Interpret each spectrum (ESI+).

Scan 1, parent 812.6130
753.544; 3286 "C43H78O8P+ (loss of C3H9N)"
752.595; 9999 "C44H83NO6P+ (loss of C2H4O2)"
751.813; 1478
629.603; 395
628.573; 1097
184.042; 5297
Assignment: A weak lead: PC 38:3, C46H86NO8P, [M+H]+. A better scan would help confirm this. (p = 0.65). RT 22.0 min.

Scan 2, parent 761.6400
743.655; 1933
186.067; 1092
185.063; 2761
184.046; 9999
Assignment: Tentative composition C43H88N2O6P+. What was isolated is the M+2 isotope of that ion. RT 22.1 min.

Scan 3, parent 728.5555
710.601; 1440
392.917; 265
392.294; 9999 "C27H38NO+"
390.343; 335
337.288; 2037 "C25H37+"
Assignment: Tentative composition C41H79NO7P+. Likely class: Glycerophospholipids. (p = 0.74). RT 22.1 min.

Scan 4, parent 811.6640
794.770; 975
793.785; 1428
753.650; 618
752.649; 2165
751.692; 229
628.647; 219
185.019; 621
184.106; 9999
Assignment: Tentative composition C47H92N2O6P+. A better scan would help confirm this. Much of the strong signal is not assigned to this ion. RT 22.2 min.

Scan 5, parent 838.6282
782.572; 3498
779.594; 4824 "C46H84O7P+ (loss of C2H5NO)"
778.622; 7831 "C47H87O6P+•"
777.763; 923
655.685; 689
654.647; 915
653.606; 216
552.489; 289
184.050; 9999
Assignment: Tentative composition C48H89NO8P+. A better scan would help confirm this. (p = 0.71). RT 22.3 min.

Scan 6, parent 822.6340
793.773; 392
793.136; 390
763.621; 2563 "C46H86NO5P+•"
762.605; 2973
761.707; 217
681.643; 372
184.014; 9999
Assignment: Ion C48H89NO7P+, likely [M+H]+ of C48H88NO7P; structure open. A better scan would help confirm this. (p = 0.75). RT 22.4 min.

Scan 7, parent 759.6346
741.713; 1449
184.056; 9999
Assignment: Tentative composition C43H88N2O6P+. A better scan would help confirm this. Much of the strong signal is not assigned to this ion. RT 22.4 min.

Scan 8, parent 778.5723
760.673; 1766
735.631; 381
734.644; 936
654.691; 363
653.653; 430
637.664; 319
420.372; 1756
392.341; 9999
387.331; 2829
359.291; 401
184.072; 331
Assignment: A weak lead: PE 40:4, C45H82NO8P, [M+H-H2O]+. A better scan would help confirm this. (p = 0.67). RT 22.4 min.

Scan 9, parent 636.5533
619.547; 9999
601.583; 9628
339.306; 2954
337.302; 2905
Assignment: Reads as inorganic or metal-containing ion. (p = 0.80). RT 22.5 min.

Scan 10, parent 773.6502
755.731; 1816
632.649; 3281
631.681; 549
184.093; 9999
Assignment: Tentative composition C44H90N2O6P+. A better scan would help confirm this. Much of the strong signal is not assigned to this ion. RT 22.5 min.

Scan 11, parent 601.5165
601.518; 9999 "precursor"
545.493; 1399 "C36H65O3+ (loss of C3H4O)"
527.482; 855 "C36H63O2+ (loss of C3H6O2)"
265.252; 971 "C18H33O+"
263.237; 1518 "C18H31O+"
247.242; 506 "C18H31+"
245.226; 513 "C18H29+"
163.148; 621 "C12H19+"
161.132; 459 "C12H17+"
151.148; 427 "C11H19+"
149.132; 959 "C11H17+"
137.132; 664 "C10H17+"
135.117; 1406 "C10H15+"
133.101; 447 "C10H13+"
123.117; 1248 "C9H15+"
121.101; 1476 "C9H13+"
111.117; 470 "C8H15+"
109.101; 2041 "C8H13+"
107.085; 686 "C8H11+"
97.101; 843 "C7H13+"
95.085; 2761 "C7H11+"
93.070; 668 "C7H9+"
Assignment: Tentative composition C39H69O4+. (p = 0.85). RT 22.5 min.

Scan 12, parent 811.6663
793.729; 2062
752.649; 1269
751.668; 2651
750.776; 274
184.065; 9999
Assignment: Probably SM 42:3;O2, C47H91N2O6P, as [M+H]+. A better scan would help confirm this. (p = 0.74). RT 22.5 min.

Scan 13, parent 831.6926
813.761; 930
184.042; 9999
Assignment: Tentative composition C47H96N2O7P+. Another ion of the same compound would help confirm this. Much of the strong signal is not assigned to this ion. RT 22.6 min.

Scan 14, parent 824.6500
794.942; 299
765.579; 3781 "C45H82O7P+ (loss of C3H9N)"
764.651; 4541
763.756; 716
641.598; 371
184.076; 9999 "C12H10NO+"
Assignment: Ion C48H91NO7P+, likely [M+H]+ of C48H90NO7P; structure open. (p = 0.81). RT 22.6 min.

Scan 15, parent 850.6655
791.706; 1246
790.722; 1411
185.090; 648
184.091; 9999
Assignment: Tentative composition C50H93NO7P+. A better scan would help confirm this. Much of the strong signal is not assigned to this ion. RT 22.7 min.

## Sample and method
Organism: Homo sapiens
Instrument: LTQ Velos ETD
Run details: method: LC-MS/MS lipidomics positive mode; clinical group: reference population, no known metabolic disease; material: blood plasma
Project: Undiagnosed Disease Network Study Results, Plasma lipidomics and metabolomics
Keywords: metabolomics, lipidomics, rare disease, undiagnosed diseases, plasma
